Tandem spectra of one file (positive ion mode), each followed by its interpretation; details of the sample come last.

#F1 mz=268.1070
99.021 [33] | 110.073 [57] | 114.025 [34] | 120.062 [43] | 120.081 [100] C8H10N+ | 136.064 [999] | 137.047 [506] C5H5N4O+ | 138.052 [54] | 143.117 [30] | 149.010 [29] | 152.038 [25] | 152.059 [137] | 153.063 [24] | 166.083 [33] | 177.999 [26] | 198.118 [28] | 249.158 [34] | 268.107 [427] precursor
Likely formula C10H13N5O4 ([M+H]+, ion C10H14N5O4+). A better scan would help confirm this. Eluted at 1.0 min.
Candidates for C10H13N5O4 [M+H]+, with the chance of each: 13% Adenosine, Nc1ncnc2c1ncn2C1OC(CO)C(O)C1O; 5% Nc1nc(=O)c2ncn(C3OC(CO)CC3O)c2[nH]1; 82% none of these

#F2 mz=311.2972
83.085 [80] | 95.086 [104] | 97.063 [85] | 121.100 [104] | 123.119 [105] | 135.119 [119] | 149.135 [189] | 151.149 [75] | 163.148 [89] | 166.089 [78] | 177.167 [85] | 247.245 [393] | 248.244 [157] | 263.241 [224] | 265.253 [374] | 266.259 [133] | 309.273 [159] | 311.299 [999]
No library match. Formula: undetermined. Mass differences fit C2H6O to 265.253. Small ions: 151.149 C11H19+, 95.086 C7H11+, 83.085 C6H11+. Eluted at 1.0 min.

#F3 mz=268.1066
86.957 [44] | 115.048 [42] | 119.030 [55] | 120.083 [73] | 132.104 [40] | 133.052 [49] C6H5N4+ | 136.063 [999] | 137.046 [599] C5H5N4O+ | 137.070 [40] C7H9N2O+ | 140.084 [47] | 152.058 [254] | 156.081 [40] | 166.089 [137] | 183.024 [44] | 195.016 [42] | 223.062 [43] | 247.027 [44] | 268.106 [542] precursor
Tentative composition C10H14N5O4+. Class: Purine nucleosides. Eluted at 1.0 min.
Candidates for C10H13N5O4 [M+H]+, with the chance of each: 26% Adenosine, Nc1ncnc2c1ncn2C1OC(CO)C(O)C1O; 74% none of these

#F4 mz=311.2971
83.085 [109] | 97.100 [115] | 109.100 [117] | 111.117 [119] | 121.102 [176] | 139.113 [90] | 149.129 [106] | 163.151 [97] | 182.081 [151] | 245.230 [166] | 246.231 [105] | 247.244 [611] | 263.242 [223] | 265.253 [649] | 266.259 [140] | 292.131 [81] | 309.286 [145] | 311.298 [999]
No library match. Formula: undetermined. Mass differences fit C2H6O to 265.253. Small ions: 139.113 C9H15O+, 111.117 C8H15+, 97.100 C7H13+, 83.085 C6H11+. Eluted at 1.0 min.

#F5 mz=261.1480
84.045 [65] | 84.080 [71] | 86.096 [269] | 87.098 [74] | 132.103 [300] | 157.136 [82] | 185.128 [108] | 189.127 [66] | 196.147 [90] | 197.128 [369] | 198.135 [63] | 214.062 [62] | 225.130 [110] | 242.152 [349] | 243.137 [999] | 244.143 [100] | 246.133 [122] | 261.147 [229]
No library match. Formula: undetermined. Mass differences fit H2O to 243.137, C5H7NO3 to 132.103. Small ions: 132.103 C6H14NO2+, 86.096 C5H12N+, 84.080 C5H10N+. Commonly read as 86.096 (leucine or isoleucine immonium), though other structures fit. Eluted at 1.0 min.

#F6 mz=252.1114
84.078 [33] | 116.075 [33] | 117.058 [34] | 120.082 [51] C8H10N+ | 131.116 [29] | 136.004 [29] | 136.063 [999] | 137.046 [92] C5H5N4O+ | 137.069 [82] | 144.043 [31] | 146.065 [30] | 149.072 [31] | 161.095 [38] | 186.978 [33] | 193.060 [75] C9H9N2O3+ (loss of CH5N3) | 205.067 [40] | 242.086 [40] | 252.109 [178] precursor
Tentatively Deoxyadenosine, Nc1ncnc2c1ncn2C1CC(O)C(CO)O1 (C10H13N5O3, [M+H]+). Eluted at 1.1 min.
Candidates for C10H13N5O3 [M+H]+, with the chance of each: 51% Deoxyadenosine, Nc1ncnc2c1ncn2C1CC(O)C(CO)O1; 10% cordycepin, Nc1ncnc2c1ncn2C1OC(CO)CC1O; 7% 5'-deoxyadenosine, CC1OC(n2cnc3c(N)ncnc32)C(O)C1O; 32% none of these

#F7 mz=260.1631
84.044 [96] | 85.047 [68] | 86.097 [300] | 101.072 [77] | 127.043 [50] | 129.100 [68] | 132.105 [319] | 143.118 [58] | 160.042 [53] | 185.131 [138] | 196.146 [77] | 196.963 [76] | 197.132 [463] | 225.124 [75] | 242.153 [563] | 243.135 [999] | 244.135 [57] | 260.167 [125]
Ion formula C11H22N3O4+; adduct and structure open. A better scan would help confirm this. Eluted at 1.1 min.

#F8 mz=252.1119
86.096 [28] | 110.071 [41] C5H8N3+ | 117.056 [79] C5H9O3+ | 118.067 [27] | 119.037 [45] | 120.083 [110] | 121.065 [27] | 130.089 [29] | 136.063 [999] C5H6N5+ | 137.065 [186] | 158.096 [25] | 167.151 [35] | 192.987 [34] | 206.087 [26] | 236.111 [48] | 244.136 [34] | 246.180 [31] | 252.109 [294] precursor
[M+H]+ of C10H13N5O3; a weak lead is Deoxyadenosine, Nc1ncnc2c1ncn2C1CC(O)C(CO)O1 or something close to it. A better scan would help confirm this. Eluted at 1.1 min.
Candidates for C10H13N5O3 [M+H]+, with the chance of each: 49% Deoxyadenosine, Nc1ncnc2c1ncn2C1CC(O)C(CO)O1; 4% 5'-deoxyadenosine, CC1OC(n2cnc3c(N)ncnc32)C(O)C1O; 3% cordycepin, Nc1ncnc2c1ncn2C1OC(CO)CC1O; 44% none of these

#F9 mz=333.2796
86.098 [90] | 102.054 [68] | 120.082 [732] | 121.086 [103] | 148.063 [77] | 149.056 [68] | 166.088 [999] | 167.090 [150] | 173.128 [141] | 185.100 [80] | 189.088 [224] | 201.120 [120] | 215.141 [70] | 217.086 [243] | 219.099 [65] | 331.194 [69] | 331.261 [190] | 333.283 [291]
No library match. Formula: undetermined. Small ions: 102.054 C4H8NO2+, 86.098 C5H12N+. Eluted at 1.2 min.

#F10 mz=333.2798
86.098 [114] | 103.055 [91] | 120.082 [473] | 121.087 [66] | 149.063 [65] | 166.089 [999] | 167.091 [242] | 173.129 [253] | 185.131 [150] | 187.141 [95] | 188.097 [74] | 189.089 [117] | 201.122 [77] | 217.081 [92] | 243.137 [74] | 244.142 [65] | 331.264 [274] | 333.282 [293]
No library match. Formula: undetermined. Small ions: 103.055 C8H7+, 86.098 C5H12N+. Eluted at 1.2 min.

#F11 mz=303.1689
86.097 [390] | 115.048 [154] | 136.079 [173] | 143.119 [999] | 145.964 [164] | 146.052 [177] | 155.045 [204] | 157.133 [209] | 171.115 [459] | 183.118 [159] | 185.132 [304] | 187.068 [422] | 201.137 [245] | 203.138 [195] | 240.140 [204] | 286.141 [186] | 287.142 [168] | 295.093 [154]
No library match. Formula: undetermined. Mass differences fit NH3 to 286.141. Small ions: 143.119 C7H15N2O+, 86.097 C5H12N+. Commonly read as 86.097 (leucine or isoleucine immonium), though other structures fit. Eluted at 1.2 min.

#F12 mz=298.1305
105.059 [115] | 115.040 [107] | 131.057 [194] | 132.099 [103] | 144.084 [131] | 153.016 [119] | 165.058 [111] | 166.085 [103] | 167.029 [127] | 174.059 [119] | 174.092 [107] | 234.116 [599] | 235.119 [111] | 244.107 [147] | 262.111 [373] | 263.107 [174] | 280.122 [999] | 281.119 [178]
Ion formula C14H20NO6+; adduct and structure open. A better scan would help confirm this. Eluted at 1.2 min.

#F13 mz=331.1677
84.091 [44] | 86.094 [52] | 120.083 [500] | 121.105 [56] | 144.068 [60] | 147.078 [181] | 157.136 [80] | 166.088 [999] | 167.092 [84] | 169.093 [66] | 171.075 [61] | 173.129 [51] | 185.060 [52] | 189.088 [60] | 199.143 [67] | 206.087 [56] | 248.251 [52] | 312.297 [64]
Tentative composition C18H23N2O4+. Much of the strong signal is not assigned to this ion. Eluted at 1.2 min.

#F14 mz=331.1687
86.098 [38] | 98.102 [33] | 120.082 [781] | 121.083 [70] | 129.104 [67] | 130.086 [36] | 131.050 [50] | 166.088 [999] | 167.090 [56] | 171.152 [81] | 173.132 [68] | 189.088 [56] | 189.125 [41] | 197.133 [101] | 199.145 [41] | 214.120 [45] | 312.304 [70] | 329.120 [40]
Ion formula C18H23N2O4+; adduct and structure open. A better scan would help confirm this. Eluted at 1.2 min.

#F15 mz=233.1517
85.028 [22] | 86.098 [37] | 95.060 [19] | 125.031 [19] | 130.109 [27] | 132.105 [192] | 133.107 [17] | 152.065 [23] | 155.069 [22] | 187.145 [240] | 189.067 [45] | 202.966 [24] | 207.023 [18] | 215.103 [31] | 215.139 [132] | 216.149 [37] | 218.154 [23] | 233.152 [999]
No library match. Formula: undetermined. Mass differences fit CH2O2 to 187.145. Small ions: 86.098 C5H12N+. Commonly read as 86.098 (leucine or isoleucine immonium), though other structures fit. Eluted at 1.2 min.

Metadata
Sample origin: Mus musculus
Mass spectrometer: maXis
Preparation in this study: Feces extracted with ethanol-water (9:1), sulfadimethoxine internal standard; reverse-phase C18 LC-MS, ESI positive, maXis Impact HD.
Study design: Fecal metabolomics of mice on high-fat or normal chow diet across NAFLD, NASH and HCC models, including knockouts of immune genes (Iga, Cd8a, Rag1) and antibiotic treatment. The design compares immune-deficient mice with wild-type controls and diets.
Extract: ethanol-water (9:1)
Antibiotics: none
Time: 11 months
Material: feces
Genotype: Cd8a knockout
Health: NASH, HCC, CD8KO
Method: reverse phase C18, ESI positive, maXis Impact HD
Treatment: high-fat diet
Strain: C57Bl/6
Data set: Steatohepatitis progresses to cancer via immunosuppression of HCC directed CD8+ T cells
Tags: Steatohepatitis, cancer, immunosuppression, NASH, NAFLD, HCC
